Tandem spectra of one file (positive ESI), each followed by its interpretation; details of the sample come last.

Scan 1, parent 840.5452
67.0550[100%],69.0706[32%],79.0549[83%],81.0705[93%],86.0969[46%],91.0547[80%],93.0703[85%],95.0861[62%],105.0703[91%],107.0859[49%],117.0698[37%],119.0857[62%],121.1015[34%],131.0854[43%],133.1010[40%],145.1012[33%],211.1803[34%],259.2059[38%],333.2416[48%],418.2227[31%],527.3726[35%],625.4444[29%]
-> By mass alone: 105.0703 C8H9+, 95.0861 C7H11+, 93.0703 C7H9+, 91.0547 C7H7+, 81.0705 C6H9+. Often a marker: 91.0547 (benzyl or tropylium); isomers are possible. Energy setting: 27.5.

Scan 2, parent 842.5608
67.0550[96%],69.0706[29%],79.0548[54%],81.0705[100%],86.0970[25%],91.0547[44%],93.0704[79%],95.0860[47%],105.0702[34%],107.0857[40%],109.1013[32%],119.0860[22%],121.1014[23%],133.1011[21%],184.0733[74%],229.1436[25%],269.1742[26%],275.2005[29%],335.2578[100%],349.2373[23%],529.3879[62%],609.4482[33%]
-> By mass alone: 107.0857 C8H11+, 105.0702 C8H9+, 95.0860 C7H11+, 93.0704 C7H9+, 91.0547 C7H7+. Often a marker: 91.0547 (benzyl or tropylium); isomers are possible. Energy setting: 27.5.

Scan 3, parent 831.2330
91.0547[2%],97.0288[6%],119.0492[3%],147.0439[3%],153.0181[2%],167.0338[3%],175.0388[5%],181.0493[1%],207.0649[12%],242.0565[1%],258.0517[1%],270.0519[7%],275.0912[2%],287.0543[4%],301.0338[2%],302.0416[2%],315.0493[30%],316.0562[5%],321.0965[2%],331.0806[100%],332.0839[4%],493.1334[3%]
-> Fragment formulas: 331.0806 C17H15O7+, 315.0493 C16H11O7+, 207.0649 C11H11O4+, 175.0388 C10H7O3+, 97.0288 C5H5O2+. Ion C39H43O20+, likely [M]+ of C39H43O20; structure open. Class: Flavonoids. (p = 0.82). Energy setting: 27.5.

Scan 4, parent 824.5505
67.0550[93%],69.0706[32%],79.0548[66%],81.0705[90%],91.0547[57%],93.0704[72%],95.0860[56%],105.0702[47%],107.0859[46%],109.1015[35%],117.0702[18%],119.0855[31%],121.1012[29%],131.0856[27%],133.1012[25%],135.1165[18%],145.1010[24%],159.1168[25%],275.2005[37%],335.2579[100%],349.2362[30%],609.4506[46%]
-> By mass alone: 107.0859 C8H11+, 105.0702 C8H9+, 95.0860 C7H11+, 93.0704 C7H9+, 91.0547 C7H7+. Often a marker: 91.0547 (benzyl or tropylium); isomers are possible. Energy setting: 27.5.

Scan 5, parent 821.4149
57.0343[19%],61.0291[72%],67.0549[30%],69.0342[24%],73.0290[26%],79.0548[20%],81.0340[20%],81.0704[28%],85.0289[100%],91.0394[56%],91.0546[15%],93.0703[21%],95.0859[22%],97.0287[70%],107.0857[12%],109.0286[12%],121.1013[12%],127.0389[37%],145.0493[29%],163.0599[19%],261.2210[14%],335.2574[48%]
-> Peaks explained: 97.0287 C5H5O2+, 91.0394 C3H7O3+, 85.0289 C4H5O2+, 61.0291 C2H5O2+. Best ion formula, uncertain: C39H65O18+. (p = 0.56). Energy setting: 27.5.

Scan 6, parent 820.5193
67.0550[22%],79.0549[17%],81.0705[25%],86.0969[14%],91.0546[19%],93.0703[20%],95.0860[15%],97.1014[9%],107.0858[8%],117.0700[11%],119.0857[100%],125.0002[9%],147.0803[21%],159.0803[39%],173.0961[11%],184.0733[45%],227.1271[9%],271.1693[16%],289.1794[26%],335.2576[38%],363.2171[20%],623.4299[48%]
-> By mass alone: 119.0857 C9H11+, 95.0860 C7H11+, 93.0703 C7H9+, 91.0546 C7H7+, 81.0705 C6H9+. Often a marker: 91.0546 (benzyl or tropylium); isomers are possible. Energy setting: 27.5.

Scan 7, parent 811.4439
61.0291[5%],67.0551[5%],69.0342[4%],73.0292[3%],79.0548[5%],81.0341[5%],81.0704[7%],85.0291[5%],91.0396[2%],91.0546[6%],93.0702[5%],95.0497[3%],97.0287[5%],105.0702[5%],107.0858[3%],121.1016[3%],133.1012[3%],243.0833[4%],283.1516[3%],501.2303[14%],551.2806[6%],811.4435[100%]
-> Main product ions: 501.2303 C22H38NaO11+, 81.0704 C6H9+. Best ion formula, uncertain: C40H68NaO15+. (p = 0.56). Energy setting: 27.5.

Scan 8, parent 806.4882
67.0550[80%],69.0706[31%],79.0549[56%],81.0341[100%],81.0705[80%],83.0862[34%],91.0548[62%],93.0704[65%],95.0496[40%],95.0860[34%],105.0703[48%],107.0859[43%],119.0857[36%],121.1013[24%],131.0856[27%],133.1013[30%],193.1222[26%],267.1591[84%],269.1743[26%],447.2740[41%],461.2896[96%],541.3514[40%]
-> By mass alone: 107.0859 C8H11+, 105.0703 C8H9+, 95.0496 C6H7O+, 93.0704 C7H9+, 91.0548 C7H7+. Often a marker: 91.0548 (benzyl or tropylium); isomers are possible. Energy setting: 27.5.

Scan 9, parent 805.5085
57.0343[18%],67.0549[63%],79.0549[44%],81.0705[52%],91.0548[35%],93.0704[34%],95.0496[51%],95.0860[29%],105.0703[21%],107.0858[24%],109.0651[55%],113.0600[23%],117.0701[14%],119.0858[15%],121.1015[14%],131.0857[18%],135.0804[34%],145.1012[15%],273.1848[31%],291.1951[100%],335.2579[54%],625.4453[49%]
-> Main product ions: 291.1951 C18H27O3+, 67.0549 C5H7+. Best ion formula, uncertain: C45H73O12+. (p = 0.53). Energy setting: 27.5.

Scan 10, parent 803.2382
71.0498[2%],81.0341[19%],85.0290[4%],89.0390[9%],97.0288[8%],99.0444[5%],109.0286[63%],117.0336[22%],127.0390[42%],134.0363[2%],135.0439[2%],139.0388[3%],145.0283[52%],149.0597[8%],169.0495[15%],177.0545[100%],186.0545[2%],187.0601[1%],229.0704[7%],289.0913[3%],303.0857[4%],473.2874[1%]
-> Fragment formulas: 177.0545 C10H9O3+, 109.0286 C6H5O2+. Best ion formula, uncertain: C38H43O19+. (p = 0.74). Energy setting: 27.5.

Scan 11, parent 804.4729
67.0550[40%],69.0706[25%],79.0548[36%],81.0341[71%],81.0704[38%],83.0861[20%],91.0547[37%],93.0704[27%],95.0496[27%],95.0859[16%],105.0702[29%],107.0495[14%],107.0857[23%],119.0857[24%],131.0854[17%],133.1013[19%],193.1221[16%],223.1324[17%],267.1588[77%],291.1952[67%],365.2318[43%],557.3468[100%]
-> By mass alone: 105.0702 C8H9+, 95.0496 C6H7O+, 93.0704 C7H9+, 91.0547 C7H7+, 81.0704 C6H9+. Often a marker: 91.0547 (benzyl or tropylium); isomers are possible. Energy setting: 27.5.

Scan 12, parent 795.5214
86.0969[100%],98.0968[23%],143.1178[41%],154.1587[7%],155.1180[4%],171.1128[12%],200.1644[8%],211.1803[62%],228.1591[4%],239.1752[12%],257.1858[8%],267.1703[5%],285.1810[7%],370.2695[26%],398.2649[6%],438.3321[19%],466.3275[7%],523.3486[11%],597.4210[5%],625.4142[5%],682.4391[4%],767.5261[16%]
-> Neutral losses: CO to 767.5261. By mass alone: 171.1128 C8H15N2O2+, 154.1587 C10H20N+, 143.1178 C7H15N2O+, 98.0968 C6H12N+, 86.0969 C5H12N+. Energy setting: 27.5.

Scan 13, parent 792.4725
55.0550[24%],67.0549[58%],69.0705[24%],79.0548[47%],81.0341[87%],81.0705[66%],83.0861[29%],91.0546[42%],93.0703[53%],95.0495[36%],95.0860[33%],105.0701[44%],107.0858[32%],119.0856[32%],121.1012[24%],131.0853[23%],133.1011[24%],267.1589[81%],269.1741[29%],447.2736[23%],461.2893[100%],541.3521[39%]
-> Peaks explained: 267.1589 C15H23O4+, 81.0705 C6H9+, 81.0341 C5H5O+. Ion C39H70NO15+, likely [M+NH4]+ of C39H66O15; structure open. (p = 0.93). Energy setting: 27.5.

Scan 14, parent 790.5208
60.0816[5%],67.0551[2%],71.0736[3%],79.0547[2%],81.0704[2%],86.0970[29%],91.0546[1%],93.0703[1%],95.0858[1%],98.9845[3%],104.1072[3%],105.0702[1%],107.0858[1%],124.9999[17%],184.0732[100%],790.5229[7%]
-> Peaks explained: 184.0732 C5H15NO4P+, 124.9999 C2H6O4P+, 86.0970 C5H12N+, 60.0816 C3H10N+. Best ion formula, uncertain: C41H77NO11P+. (p = 0.80). Energy setting: 27.5.

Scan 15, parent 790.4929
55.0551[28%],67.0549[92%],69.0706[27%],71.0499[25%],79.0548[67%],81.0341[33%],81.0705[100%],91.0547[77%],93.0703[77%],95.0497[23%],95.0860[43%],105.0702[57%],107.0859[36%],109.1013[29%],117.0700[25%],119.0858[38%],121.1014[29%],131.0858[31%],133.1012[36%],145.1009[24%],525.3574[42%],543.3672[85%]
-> By mass alone: 119.0858 C9H11+, 105.0702 C8H9+, 95.0860 C7H11+, 93.0703 C7H9+, 91.0547 C7H7+. Often a marker: 91.0547 (benzyl or tropylium); isomers are possible. Energy setting: 27.5.

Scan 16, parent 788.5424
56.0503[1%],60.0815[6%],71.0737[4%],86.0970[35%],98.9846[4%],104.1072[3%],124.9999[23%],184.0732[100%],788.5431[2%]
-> Fragment formulas: 184.0732 C5H15NO4P+, 124.9999 C2H6O4P+, 86.0970 C5H12N+, 60.0815 C3H10N+. Likely the lipid PS 36:2 (C42H78NO10P, [M+H]+). (p = 0.83). Energy setting: 27.5.

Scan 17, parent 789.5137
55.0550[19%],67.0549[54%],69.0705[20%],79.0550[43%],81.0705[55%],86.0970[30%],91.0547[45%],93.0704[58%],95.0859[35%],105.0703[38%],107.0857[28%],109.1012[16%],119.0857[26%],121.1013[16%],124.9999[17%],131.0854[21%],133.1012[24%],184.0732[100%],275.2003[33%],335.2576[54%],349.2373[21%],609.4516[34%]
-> Neutral losses: C6H12O6 to 609.4516. By mass alone: 105.0703 C8H9+, 95.0859 C7H11+, 93.0704 C7H9+, 91.0547 C7H7+, 86.0970 C5H12N+. Often a marker: 91.0547 (benzyl or tropylium); isomers are possible. Energy setting: 27.5.

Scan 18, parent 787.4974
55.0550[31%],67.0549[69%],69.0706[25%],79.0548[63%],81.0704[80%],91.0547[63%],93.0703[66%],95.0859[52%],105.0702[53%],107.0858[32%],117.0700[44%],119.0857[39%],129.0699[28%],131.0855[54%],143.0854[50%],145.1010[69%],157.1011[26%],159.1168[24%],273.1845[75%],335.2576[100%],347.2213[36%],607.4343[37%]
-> Neutral losses: C6H12O6 to 607.4343. By mass alone: 145.1010 C11H13+, 131.0855 C10H11+, 93.0703 C7H9+, 91.0547 C7H7+, 81.0704 C6H9+. Often a marker: 91.0547 (benzyl or tropylium); isomers are possible. Energy setting: 27.5.

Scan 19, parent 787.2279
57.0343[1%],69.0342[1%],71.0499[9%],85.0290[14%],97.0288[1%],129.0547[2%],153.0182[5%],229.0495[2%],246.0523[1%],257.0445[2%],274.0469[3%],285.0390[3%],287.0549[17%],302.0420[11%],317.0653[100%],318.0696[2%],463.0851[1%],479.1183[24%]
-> Fragments: 479.1183 C22H23O12+, 317.0653 C16H13O7+. [M+H]+ of C34H42O21; a weak lead is COc1cc(-c2oc3cc(OC4OC(COC5OC(C)C(O)C(O)C5O)C(O)C(O)C4O)cc(O)c3c(=O)c2OC2OC(CO)C(O)C(O)C2O)ccc1O or something close to it. Class: Flavonoids. (p = 0.53). Energy setting: 27.5.
Chance of each structure for C34H42O21 [M+H]+: COc1cc(-c2oc3cc(OC4OC(CO)C(O)C(O)C4O)cc(O)c3c(=O)c2OC2OC(COC3OC(C)C(O)C(O)C3O)C(O)C(O)C2O)ccc1O, p=0.12; COc1cc(-c2oc3cc(OC4OC(CO)C(O)C(O)C4O)cc(O)c3c(=O)c2OC2OC(CO)C(O)C(O)C2OC2OC(C)C(O)C(O)C2O)ccc1O, p=0.06; COc1cc(-c2oc3cc(OC4OC(COC5OC(C)C(O)C(O)C5O)C(O)C(O)C4O)cc(O)c3c(=O)c2OC2OC(CO)C(O)C(O)C2O)ccc1O, p=0.05; COc1ccc(-c2oc3cc(OC4OC(CO)C(O)C(O)C4O)cc(O)c3c(=O)c2OC2OC(COC3OC(C)C(O)C(O)C3O)C(O)C(O)C2O)cc1O, p=0.05; something else, p=0.72

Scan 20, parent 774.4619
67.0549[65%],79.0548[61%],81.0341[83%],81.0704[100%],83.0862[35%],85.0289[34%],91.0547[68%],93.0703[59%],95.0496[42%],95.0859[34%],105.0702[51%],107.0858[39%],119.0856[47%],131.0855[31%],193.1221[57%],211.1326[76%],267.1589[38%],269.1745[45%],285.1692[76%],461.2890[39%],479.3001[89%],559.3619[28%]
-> Ion C39H68NO14+, likely [M+NH4]+ of C39H64O14; structure open. (p = 0.81). Energy setting: 27.5.

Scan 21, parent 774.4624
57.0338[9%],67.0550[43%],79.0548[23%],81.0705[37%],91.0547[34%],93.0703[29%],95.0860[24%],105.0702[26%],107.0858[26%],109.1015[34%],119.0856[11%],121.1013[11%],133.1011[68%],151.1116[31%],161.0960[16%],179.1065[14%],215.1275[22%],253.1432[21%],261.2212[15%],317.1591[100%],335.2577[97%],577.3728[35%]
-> Main product ions: 335.2577 C21H35O3+, 317.1591 C15H25O7+, 133.1011 C10H13+. Ion C39H68NO14+, likely [M+NH4]+ of C39H64O14; structure open. (p = 0.81). Energy setting: 27.5.

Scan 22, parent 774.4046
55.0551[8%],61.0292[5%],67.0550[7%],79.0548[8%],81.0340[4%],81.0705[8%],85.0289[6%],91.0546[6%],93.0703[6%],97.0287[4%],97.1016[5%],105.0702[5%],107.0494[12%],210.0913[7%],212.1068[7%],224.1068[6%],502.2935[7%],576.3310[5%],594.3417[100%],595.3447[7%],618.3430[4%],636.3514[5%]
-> Neutral losses: C6H12O6 to 594.3417. By mass alone: 107.0494 C7H7O+, 93.0703 C7H9+, 91.0546 C7H7+, 85.0289 C4H5O2+. Energy setting: 27.5.

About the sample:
Study organism: Cyperus rotundus
Instrument: Q Exactive
Study: Reference metabolome of Cyperus rotundus, several tissues, redundant spectra removed
